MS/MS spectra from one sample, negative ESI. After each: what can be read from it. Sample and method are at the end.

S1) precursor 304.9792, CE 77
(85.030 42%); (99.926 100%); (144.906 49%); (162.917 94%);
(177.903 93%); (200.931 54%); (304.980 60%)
Reads as inorganic or metal-containing ion. RT = 0.1 min

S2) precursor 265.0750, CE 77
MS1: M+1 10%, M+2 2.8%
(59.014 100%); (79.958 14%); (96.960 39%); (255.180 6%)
Tentative composition C10H17O6S-. A better scan would help confirm this. RT = 0.2 min.
Peak assignments: 59.014 C2H3O2-; 96.960 HO4S-

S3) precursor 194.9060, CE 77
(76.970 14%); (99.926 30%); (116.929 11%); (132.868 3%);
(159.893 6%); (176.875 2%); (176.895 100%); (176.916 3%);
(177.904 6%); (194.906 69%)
Reads as inorganic or metal-containing ion. RT = 0.2 min

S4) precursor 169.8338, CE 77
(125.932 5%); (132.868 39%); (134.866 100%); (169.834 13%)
Reads as inorganic or metal-containing ion. A better scan would help confirm this. RT = 0.2 min

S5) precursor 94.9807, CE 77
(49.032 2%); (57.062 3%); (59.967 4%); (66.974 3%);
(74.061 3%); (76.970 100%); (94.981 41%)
CH3O3S-; most likely CH4O3S as [M-H]-. No structure assigned. A better scan would help confirm this. RT = 0.2 min.
Peak assignments: 76.970 CHO2S-; 94.981 CH3O3S- precursor
Chance of each structure for CH4O3S [M-H]-: Methanesulfonic acid, CS(=O)(=O)O, p=29%; C=S(=O)(O)O, p=4%; other, p=67%

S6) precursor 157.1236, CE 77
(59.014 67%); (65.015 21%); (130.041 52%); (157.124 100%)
C9H17O2-; most likely C9H18O2 as [M-H]-. No structure assigned. The spectrum may be mixed. RT = 0.2 min

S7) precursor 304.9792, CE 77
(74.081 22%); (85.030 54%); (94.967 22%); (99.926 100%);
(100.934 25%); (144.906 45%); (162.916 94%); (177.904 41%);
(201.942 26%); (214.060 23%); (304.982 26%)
Reads as inorganic or metal-containing ion. RT = 0.2 min

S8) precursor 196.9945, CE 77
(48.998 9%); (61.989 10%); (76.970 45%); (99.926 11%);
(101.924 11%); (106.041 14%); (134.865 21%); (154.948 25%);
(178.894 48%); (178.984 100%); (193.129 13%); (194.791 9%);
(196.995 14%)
Reads as inorganic or metal-containing ion. The spectrum may be mixed. RT = 0.2 min

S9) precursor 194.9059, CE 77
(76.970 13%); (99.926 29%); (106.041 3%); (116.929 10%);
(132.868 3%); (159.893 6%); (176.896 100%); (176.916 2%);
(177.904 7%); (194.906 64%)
Reads as inorganic or metal-containing ion. RT = 0.2 min

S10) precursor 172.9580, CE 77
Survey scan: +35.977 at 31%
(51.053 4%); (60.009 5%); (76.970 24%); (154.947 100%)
Ion formula C2H5O5S2-; adduct and structure open. A better scan would help confirm this. RT = 0.2 min.
Peak assignments: 76.970 CHO2S-; 154.947 C2H3O4S2-

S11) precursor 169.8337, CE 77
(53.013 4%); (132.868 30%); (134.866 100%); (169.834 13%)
Reads as inorganic or metal-containing ion. A better scan would help confirm this. RT = 0.2 min

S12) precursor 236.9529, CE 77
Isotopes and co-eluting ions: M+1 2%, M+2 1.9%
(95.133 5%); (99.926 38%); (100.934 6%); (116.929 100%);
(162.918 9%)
Reads as inorganic or metal-containing ion. A better scan would help confirm this. RT = 0.2 min

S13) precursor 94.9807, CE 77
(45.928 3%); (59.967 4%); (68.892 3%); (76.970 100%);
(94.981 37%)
CH3O3S-; most likely CH4O3S as [M-H]-. No structure assigned. A better scan would help confirm this. RT = 0.2 min.
Peak assignments: 76.970 CHO2S-; 94.981 CH3O3S- precursor
Chance of each structure for CH4O3S [M-H]-: Methanesulfonic acid, CS(=O)(=O)O, p=29%; C=S(=O)(O)O, p=4%; other, p=67%

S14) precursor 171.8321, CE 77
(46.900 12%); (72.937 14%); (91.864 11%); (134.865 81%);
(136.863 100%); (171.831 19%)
Reads as inorganic or metal-containing ion. A better scan would help confirm this. The spectrum may be mixed. RT = 0.2 min

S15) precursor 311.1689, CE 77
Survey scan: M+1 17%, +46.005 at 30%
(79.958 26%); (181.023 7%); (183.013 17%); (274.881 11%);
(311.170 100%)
Likely C11-LAS, CCCCCCC(CCCC)c1ccc(S(=O)(=O)O)cc1 or a close isomer (C17H28O3S, [M-H]-). A better scan would help confirm this. RT = 0.3 min.
Peak assignments: 183.013 C8H7O3S-; 311.170 C17H27O3S- precursor
Chance of each structure for C17H28O3S [M-H]-: 4-undecan-3-ylbenzenesulfonic acid, CCCCCCCCC(CC)c1ccc(S(=O)(=O)O)cc1, p=12%; C11-LAS, CCCCCCC(CCCC)c1ccc(S(=O)(=O)O)cc1, p=7%; 4-undecan-2-ylbenzenesulfonic acid, CCCCCCCCCC(C)c1ccc(S(=O)(=O)O)cc1, p=3%; other, p=78%

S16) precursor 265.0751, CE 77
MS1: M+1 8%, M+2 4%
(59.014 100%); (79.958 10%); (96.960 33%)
Ion formula C10H17O6S-; adduct and structure open. A better scan would help confirm this. RT = 0.3 min.
Peak assignments: 59.014 C2H3O2-; 96.960 HO4S-

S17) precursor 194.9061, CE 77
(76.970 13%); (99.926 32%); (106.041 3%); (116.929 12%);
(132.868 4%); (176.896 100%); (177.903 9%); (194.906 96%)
Reads as inorganic or metal-containing ion. RT = 0.3 min

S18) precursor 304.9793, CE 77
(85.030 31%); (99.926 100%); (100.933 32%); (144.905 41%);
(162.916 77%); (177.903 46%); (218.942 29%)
Reads as inorganic or metal-containing ion. RT = 0.3 min

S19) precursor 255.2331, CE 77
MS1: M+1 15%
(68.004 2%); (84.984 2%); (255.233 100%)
Ion formula C16H31O2-; adduct and structure open. A better scan would help confirm this. RT = 0.3 min

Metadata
Mass spectrometer: Thermo Orbitrap Exploris 240
Run type: pooled QC
Sample: material: Bacterial cells
Project: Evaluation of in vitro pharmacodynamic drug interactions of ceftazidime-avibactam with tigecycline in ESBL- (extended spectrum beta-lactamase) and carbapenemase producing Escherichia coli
